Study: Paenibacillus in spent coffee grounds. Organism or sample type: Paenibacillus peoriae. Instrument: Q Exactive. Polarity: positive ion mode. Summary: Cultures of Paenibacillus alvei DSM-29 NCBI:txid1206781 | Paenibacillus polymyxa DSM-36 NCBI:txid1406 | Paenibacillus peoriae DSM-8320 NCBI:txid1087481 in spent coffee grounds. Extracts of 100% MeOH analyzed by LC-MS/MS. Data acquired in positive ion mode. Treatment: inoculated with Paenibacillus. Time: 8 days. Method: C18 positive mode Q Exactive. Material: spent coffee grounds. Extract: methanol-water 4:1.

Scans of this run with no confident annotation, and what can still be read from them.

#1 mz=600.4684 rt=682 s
87.044 ... 44 C4H7O2+; 89.060 ... 999 C4H9O2+; 131.071 ... 28; 133.086 ... 729 C6H13O3+; 177.083 ... 21; 177.112 ... 162 C8H17O4+; 221.138 ... 29; 261.147 ... 15; 263.225 ... 18; 303.346 ... 17; 399.772 ... 19; 415.255 ... 95 C18H39O10+ (loss of C12H27N)
Call: Likely Polidocanol, CCCCCCCCCCCCOCCOCCOCCOCCOCCOCCOCCOCCOCCO or a close isomer (C30H62O10, [M+NH4]+).
Candidates for C30H62O10 [M+NH4]+, with the chance of each: 0.86 Polidocanol, CCCCCCCCCCCCOCCOCCOCCOCCOCCOCCOCCOCCOCCO; 0.14 none of these

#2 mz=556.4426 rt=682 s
69.043 ... 15; 70.016 ... 15; 75.103 ... 16; 87.044 ... 39; 89.060 ... 999 C4H9O2+; 117.092 ... 16; 133.086 ... 586 C6H13O3+; 164.795 ... 16; 177.113 ... 137 C8H17O4+; 221.138 ... 17; 247.100 ... 17; 280.981 ... 19; 283.175 ... 28; 348.342 ... 20; 371.227 ... 217 C16H35O9+ (loss of C12H27N); 384.044 ... 16; 386.231 ... 17; 469.319 ... 16
Call: Likely Octaethylene glycol monododecyl ether, CCCCCCCCCCCCOCCOCCOCCOCCOCCOCCOCCOCCO or a close isomer (C28H58O9, [M+NH4]+).
Candidates for C28H58O9 [M+NH4]+, with the chance of each: 0.74 Octaethylene glycol monododecyl ether, CCCCCCCCCCCCOCCOCCOCCOCCOCCOCCOCCOCCO; 0.26 none of these

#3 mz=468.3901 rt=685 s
87.044 ... 24; 89.060 ... 999; 107.070 ... 19; 133.086 ... 615; 151.097 ... 17; 177.112 ... 119; 189.038 ... 19; 195.122 ... 32; 239.148 ... 30; 283.175 ... 614 C12H27O7+ (loss of C12H27N)
Call: C24H54NO7+; most likely C24H50O7 as [M+NH4]+. No structure assigned. Likely class: Organooxygen compounds.
Candidates for C24H50O7 [M+NH4]+, with the chance of each: 0.38 Hexaethylene glycol monododecyl ether, CCCCCCCCCCCCOCCOCCOCCOCCOCCOCCO; 0.05 CCCCCCCCCCC(C)OCCOCCOCCOCCOCCOCCO (in silico); 0.57 none of these

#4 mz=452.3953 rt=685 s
89.060 ... 693; 111.035 ... 42; 114.153 ... 39; 133.086 ... 552; 177.113 ... 81; 204.808 ... 42; 206.244 ... 43; 239.149 ... 999 C10H23O6+; 247.194 ... 42; 307.359 ... 54
Call: Likely CCCCCCCCCCCCCCOCCOCCOCCOCCOCCO or a close isomer (C24H50O6, [M+NH4]+). Likely class: Organooxygen compounds.
Candidates for C24H50O6 [M+NH4]+, with the chance of each: 0.74 CCCCCCCCCCCCCCOCCOCCOCCOCCOCCO; 0.26 none of these

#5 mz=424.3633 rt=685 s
55.034 ... 14; 57.071 ... 11; 75.013 ... 14; 89.060 ... 999; 107.070 ... 19; 132.115 ... 19; 133.086 ... 665; 151.097 ... 49 C6H15O4+; 177.113 ... 85; 195.123 ... 49 C8H19O5+; 204.963 ... 17; 223.934 ... 17; 239.149 ... 831 C10H23O6+ (loss of C12H27N); 251.110 ... 15; 285.897 ... 17
Call: Likely Laureth-5, CCCCCCCCCCCCOCCOCCOCCOCCOCCO or a close isomer (C22H46O6, [M+NH4]+). Likely class: Organooxygen compounds.
Candidates for C22H46O6 [M+NH4]+, with the chance of each: 0.49 Laureth-5, CCCCCCCCCCCCOCCOCCOCCOCCOCCO; 0.17 CCCCCCCCCCC(C)OCCOCCOCCOCCOCCO; 0.09 CCCCCCCCCC(CC)OCCOCCOCCOCCOCCO; 0.04 CCCCCCCC(CCCC)OCCOCCOCCOCCOCCO; 0.21 none of these

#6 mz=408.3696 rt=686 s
89.060 ... 365; 107.070 ... 31; 121.855 ... 32; 133.086 ... 203; 151.097 ... 39; 160.155 ... 32; 177.112 ... 45; 187.999 ... 36; 195.123 ... 999 C8H19O5+; 271.154 ... 41; 363.315 ... 40; 408.366 ... 99 C22H50NO5+ precursor
Call: C22H50NO5+; most likely C22H46O5 as [M+NH4]+. No structure assigned. Likely class: Organooxygen compounds.
Candidates for C22H46O5 [M+NH4]+, with the chance of each: 0.30 2-[2-[2-(2-tetradecoxyethoxy)ethoxy]ethoxy]ethanol, CCCCCCCCCCCCCCOCCOCCOCCOCCO; 0.03 CCCCCCCCCCCCC(C)OCCOCCOCCOCCO (in silico); 0.67 none of these

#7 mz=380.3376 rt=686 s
57.070 ... 26; 89.060 ... 876; 107.070 ... 75 C4H11O3+; 116.898 ... 23; 133.086 ... 416; 151.096 ... 81 C6H15O4+; 177.112 ... 90; 195.123 ... 999 C8H19O5+ (loss of C12H27N); 240.067 ... 21; 337.160 ... 23
Call: Tentatively 3,6,9,12-Tetraoxatetracosan-1-ol, CCCCCCCCCCCCOCCOCCOCCOCCO or a related isomer (C20H42O5, [M+NH4]+). Likely class: Organooxygen compounds.
Candidates for C20H42O5 [M+NH4]+, with the chance of each: 0.69 3,6,9,12-Tetraoxatetracosan-1-ol, CCCCCCCCCCCCOCCOCCOCCOCCO; 0.09 2-[2-[2-(2-dodecan-2-yloxyethoxy)ethoxy]ethoxy]ethanol, CCCCCCCCCCC(C)OCCOCCOCCOCCO; 0.06 2-[2-[2-(2-dodecan-3-yloxyethoxy)ethoxy]ethoxy]ethanol, CCCCCCCCCC(CC)OCCOCCOCCOCCO; 0.16 none of these

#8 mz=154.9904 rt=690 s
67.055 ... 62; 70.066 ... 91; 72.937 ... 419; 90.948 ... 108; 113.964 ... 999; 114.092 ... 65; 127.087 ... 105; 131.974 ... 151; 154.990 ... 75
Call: Reads as inorganic or metal-containing ion.

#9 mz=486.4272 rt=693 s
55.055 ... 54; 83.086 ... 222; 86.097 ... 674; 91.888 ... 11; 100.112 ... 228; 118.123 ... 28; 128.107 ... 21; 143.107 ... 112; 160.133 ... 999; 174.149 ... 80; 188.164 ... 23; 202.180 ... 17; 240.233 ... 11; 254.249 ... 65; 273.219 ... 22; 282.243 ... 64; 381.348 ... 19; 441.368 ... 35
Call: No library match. Tentative formulas, best first: C27H56N3O4+, score 0.78. The first would be C27H55N3O4 as [M+H]+. Under C27H56N3O4+: fragments: 282.243 C17H32NO2+, 254.249 C16H32NO+, 174.149 C9H20NO2+, 160.133 C8H18NO2+, 143.107 C8H15O2+, 100.112 C6H14N+, 86.097 C5H12N+, 83.086 C6H11+, 55.055 C4H7+.

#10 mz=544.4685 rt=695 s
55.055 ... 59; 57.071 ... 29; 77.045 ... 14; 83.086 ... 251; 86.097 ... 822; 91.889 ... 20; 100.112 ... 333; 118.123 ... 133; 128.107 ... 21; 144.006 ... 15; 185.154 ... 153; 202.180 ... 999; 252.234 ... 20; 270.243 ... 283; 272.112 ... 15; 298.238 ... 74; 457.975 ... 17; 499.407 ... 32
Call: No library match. Tentative formulas, best first: C30H62N3O5+, score 0.27. Fragments with one fitting formula: 118.123 C6H16NO+, 100.112 C6H14N+, 86.097 C5H12N+, 83.086 C6H11+. Often a marker: 86.097 (leucine or isoleucine immonium); isomers are possible.

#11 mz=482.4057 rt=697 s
52.915 ... 10; 65.063 ... 13; 75.090 ... 10; 87.045 ... 25; 89.060 ... 999; 91.887 ... 15; 133.014 ... 13; 133.086 ... 626; 164.193 ... 14; 170.811 ... 14; 177.113 ... 125; 195.123 ... 48 C8H19O5+; 221.138 ... 17; 239.149 ... 28; 283.176 ... 585 C12H27O7+ (loss of C13H29N); 283.202 ... 12
Call: C25H56NO7+; most likely C25H52O7 as [M+NH4]+. No structure assigned. Likely class: Organooxygen compounds.
Candidates for C25H52O7 [M+NH4]+, with the chance of each: 0.27 CCCCCCCCCCCCCOCCOCCOCCOCCOCCOCCO; 0.08 CCCCCCCCCCCC(C)OCCOCCOCCOCCOCCOCCO (in silico); 0.65 none of these

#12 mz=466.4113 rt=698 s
53.922 ... 37; 89.060 ... 762; 133.086 ... 760; 151.097 ... 51 C6H15O4+; 177.113 ... 110; 195.124 ... 48; 239.149 ... 999 C10H23O6+; 260.287 ... 41; 466.416 ... 52 C25H56NO6+ precursor
Call: C25H56NO6+; most likely C25H52O6 as [M+NH4]+. No structure assigned.
Candidates for C25H52O6 [M+NH4]+, with the chance of each: 0.29 CCCCCCCCCCCCCCCOCCOCCOCCOCCOCCO; 0.06 CCCCCCCCCCCCCC(C)OCCOCCOCCOCCOCCO (in silico); 0.65 none of these

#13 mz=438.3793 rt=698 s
50.962 ... 11; 71.086 ... 18; 75.019 ... 13; 76.039 ... 16; 89.060 ... 999; 107.071 ... 14; 133.086 ... 671; 151.097 ... 59 C6H15O4+; 177.112 ... 87; 195.124 ... 52 C8H19O5+; 239.149 ... 780 C10H23O6+ (loss of C13H29N); 253.227 ... 17
Call: C23H52NO6+; most likely C23H48O6 as [M+NH4]+. No structure assigned. Likely class: Organooxygen compounds.
Candidates for C23H48O6 [M+NH4]+, with the chance of each: 0.20 2-[2-[2-[2-(2-tridecoxyethoxy)ethoxy]ethoxy]ethoxy]ethanol, CCCCCCCCCCCCCOCCOCCOCCOCCOCCO; 0.11 CCCCCCCCCCCC(C)OCCOCCOCCOCCOCCO (in silico); 0.69 none of these

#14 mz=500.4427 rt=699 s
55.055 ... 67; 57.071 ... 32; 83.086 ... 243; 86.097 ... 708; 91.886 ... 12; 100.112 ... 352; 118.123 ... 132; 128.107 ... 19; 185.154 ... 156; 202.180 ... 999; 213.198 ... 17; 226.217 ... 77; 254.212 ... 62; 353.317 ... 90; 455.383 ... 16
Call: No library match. Tentative formulas, best first: C28H58N3O4+, score 0.30. Fragments with one fitting formula: 118.123 C6H16NO+, 100.112 C6H14N+, 86.097 C5H12N+, 83.086 C6H11+, 55.055 C4H7+. Often a marker: 86.097 (leucine or isoleucine immonium); isomers are possible.

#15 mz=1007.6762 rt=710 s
72.081 ... 122 C4H10N+; 83.061 ... 92 C4H7N2+; 84.045 ... 102 C4H6NO+; 86.097 ... 999 C5H12N+; 129.066 ... 100 C5H9N2O2+; 132.102 ... 67 C6H14NO2+; 183.113 ... 52 C9H15N2O2+; 199.181 ... 307 C11H23N2O+; 201.124 ... 229 C9H17N2O3+; 212.201 ... 234 C13H26NO+; 227.175 ... 203 C12H23N2O2+; 229.119 ... 80 C10H17N2O4+; 230.212 ... 49 C13H28NO2+; 255.172 ... 46; 296.197 ... 49 C15H26N3O3+; 323.233 ... 159 C18H31N2O3+; 328.188 ... 47; 341.244 ... 91 C18H33N2O4+
Call: Tentatively Lichenysin G13, CCC(C)CCCCCCC1CC(=O)NC(CCC(N)=O)C(=O)NC(CC(C)C)C(=O)NC(CC(C)C)C(=O)NC(C(C)C)C(=O)NC(CC(=O)O)C(=O)NC(CC(C)C)C(=O)NC(C(C)CC)C(=O)O1 or a related isomer (C51H90N8O12, [M+H]+). Likely class: Peptidomimetics.

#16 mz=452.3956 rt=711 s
50.957 ... 16; 71.086 ... 27; 89.060 ... 999; 133.086 ... 759; 151.097 ... 52 C6H15O4+; 177.112 ... 92; 195.123 ... 45 C8H19O5+; 239.149 ... 877 C10H23O6+
Call: Likely CCCCCCCCCCCCCCOCCOCCOCCOCCOCCO or a close isomer (C24H50O6, [M+NH4]+). Likely class: Organooxygen compounds.
Candidates for C24H50O6 [M+NH4]+, with the chance of each: 0.75 CCCCCCCCCCCCCCOCCOCCOCCOCCOCCO; 0.25 none of these

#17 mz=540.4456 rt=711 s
89.060 ... 999; 91.889 ... 49; 118.056 ... 44; 133.086 ... 608; 147.018 ... 38; 156.886 ... 37; 177.112 ... 112; 327.201 ... 343 C14H31O8+; 508.772 ... 39
Call: Tentatively CCCCCCCCCCCCCCOCCOCCOCCOCCOCCOCCOCCO or a related isomer (C28H58O8, [M+NH4]+). Likely class: Organooxygen compounds.
Candidates for C28H58O8 [M+NH4]+, with the chance of each: 0.60 CCCCCCCCCCCCCCOCCOCCOCCOCCOCCOCCOCCO; 0.40 none of these

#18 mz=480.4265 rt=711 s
89.060 ... 523; 133.086 ... 482; 177.113 ... 86; 239.149 ... 999 C10H23O6+; 249.716 ... 71; 268.256 ... 75
Call: Tentatively 2-[2-[2-[2-(2-hexadecoxyethoxy)ethoxy]ethoxy]ethoxy]ethanol, CCCCCCCCCCCCCCCCOCCOCCOCCOCCOCCO or a related isomer (C26H54O6, [M+NH4]+). Likely class: Organooxygen compounds.
Candidates for C26H54O6 [M+NH4]+, with the chance of each: 0.55 2-[2-[2-[2-(2-hexadecoxyethoxy)ethoxy]ethoxy]ethoxy]ethanol, CCCCCCCCCCCCCCCCOCCOCCOCCOCCOCCO; 0.04 CCCCCCCCCCCCCCC(C)OCCOCCOCCOCCOCCO (in silico); 0.41 none of these

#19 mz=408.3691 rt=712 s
71.086 ... 29; 89.060 ... 787; 107.070 ... 66 C4H11O3+; 133.086 ... 402; 151.097 ... 85 C6H15O4+; 177.112 ... 49; 188.060 ... 30; 195.123 ... 999 C8H19O5+; 230.765 ... 23; 391.717 ... 35
Call: Tentatively 2-[2-[2-(2-tetradecoxyethoxy)ethoxy]ethoxy]ethanol, CCCCCCCCCCCCCCOCCOCCOCCOCCO or a related isomer (C22H46O5, [M+NH4]+). Likely class: Organooxygen compounds.
Candidates for C22H46O5 [M+NH4]+, with the chance of each: 0.64 2-[2-[2-(2-tetradecoxyethoxy)ethoxy]ethoxy]ethanol, CCCCCCCCCCCCCCOCCOCCOCCOCCO; 0.36 none of these

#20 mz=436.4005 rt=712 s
52.925 ... 28; 56.898 ... 26; 61.000 ... 30; 89.060 ... 335; 107.070 ... 40 C4H11O3+; 133.086 ... 254; 151.097 ... 40; 177.112 ... 62; 178.998 ... 33; 195.123 ... 999 C8H19O5+; 202.094 ... 32; 273.034 ... 31; 436.398 ... 59 C24H54NO5+ precursor
Call: Tentatively 2-[2-[2-(2-hexadecoxyethoxy)ethoxy]ethoxy]ethanol, CCCCCCCCCCCCCCCCOCCOCCOCCOCCO or a related isomer (C24H50O5, [M+NH4]+). Likely class: Organooxygen compounds.
Candidates for C24H50O5 [M+NH4]+, with the chance of each: 0.52 2-[2-[2-(2-hexadecoxyethoxy)ethoxy]ethoxy]ethanol, CCCCCCCCCCCCCCCCOCCOCCOCCOCCO; 0.48 none of these

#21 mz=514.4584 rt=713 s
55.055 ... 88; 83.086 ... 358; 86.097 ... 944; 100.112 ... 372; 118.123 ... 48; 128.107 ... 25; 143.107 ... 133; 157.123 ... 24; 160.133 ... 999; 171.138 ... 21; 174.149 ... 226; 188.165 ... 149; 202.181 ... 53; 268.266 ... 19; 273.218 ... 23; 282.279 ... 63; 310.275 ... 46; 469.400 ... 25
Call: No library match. Tentative formulas, best first: C29H60N3O4+, score 0.16. Fragments with one fitting formula: 174.149 C9H20NO2+, 160.133 C8H18NO2+, 143.107 C8H15O2+, 100.112 C6H14N+, 86.097 C5H12N+, 83.086 C6H11+, 55.055 C4H7+. Often a marker: 86.097 (leucine or isoleucine immonium); isomers are possible.

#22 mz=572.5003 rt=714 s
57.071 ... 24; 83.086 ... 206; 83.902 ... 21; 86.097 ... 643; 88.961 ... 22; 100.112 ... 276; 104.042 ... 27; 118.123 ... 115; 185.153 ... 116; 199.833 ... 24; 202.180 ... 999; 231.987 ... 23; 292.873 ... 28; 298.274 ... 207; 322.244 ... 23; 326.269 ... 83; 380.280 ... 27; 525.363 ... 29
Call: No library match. Tentative formulas, best first: C32H66N3O5+, score 0.30. Fragments with one fitting formula: 118.123 C6H16NO+, 100.112 C6H14N+, 86.097 C5H12N+, 83.086 C6H11+. Often a marker: 86.097 (leucine or isoleucine immonium); isomers are possible.

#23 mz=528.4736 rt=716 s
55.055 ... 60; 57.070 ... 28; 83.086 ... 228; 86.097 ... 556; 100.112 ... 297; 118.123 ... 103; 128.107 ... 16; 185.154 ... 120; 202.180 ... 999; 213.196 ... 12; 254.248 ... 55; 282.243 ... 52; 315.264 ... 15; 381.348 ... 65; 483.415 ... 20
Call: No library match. Tentative formulas, best first: C30H62N3O4+, score 0.32. Fragments with one fitting formula: 118.123 C6H16NO+, 100.112 C6H14N+, 86.097 C5H12N+, 83.086 C6H11+, 55.055 C4H7+. Often a marker: 86.097 (leucine or isoleucine immonium); isomers are possible.

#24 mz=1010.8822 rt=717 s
55.055 ... 49 C4H7+; 57.070 ... 12; 83.086 ... 182 C6H11+; 86.097 ... 421 C5H12N+; 91.888 ... 16; 100.112 ... 271 C6H14N+; 118.123 ... 80 C6H16NO+; 185.154 ... 112 C11H21O2+; 202.180 ... 999 C11H24NO2+; 213.197 ... 13; 254.247 ... 41 C16H32NO+; 282.243 ... 50 C17H32NO2+; 315.265 ... 12; 381.348 ... 70 C23H45N2O2+; 483.416 ... 144 C28H55N2O4+
Call: Ion formula probably C58H116N5O8+. This ion alone may not settle the call.

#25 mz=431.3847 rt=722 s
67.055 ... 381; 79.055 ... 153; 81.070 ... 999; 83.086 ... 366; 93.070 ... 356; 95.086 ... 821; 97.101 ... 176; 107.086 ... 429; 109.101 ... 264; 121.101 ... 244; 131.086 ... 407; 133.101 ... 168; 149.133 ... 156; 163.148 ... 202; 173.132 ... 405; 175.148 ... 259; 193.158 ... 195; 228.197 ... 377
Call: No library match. Tentative formulas, best first: C24H51N2O4+, score 0.73. Under C24H51N2O4+: fragment formulas: 228.197 C13H26NO2+, 193.158 C13H21O+, 175.148 C13H19+, 173.132 C13H17+, 163.148 C12H19+, 149.133 C11H17+, 133.101 C10H13+, 131.086 C10H11+, 121.101 C9H13+, 109.101 C8H13+, 107.086 C8H11+, 97.101 C7H13+, 95.086 C7H11+, 93.070 C7H9+, 83.086 C6H11+, 81.070 C6H9+, 79.055 C6H7+, 67.055 C5H7+.
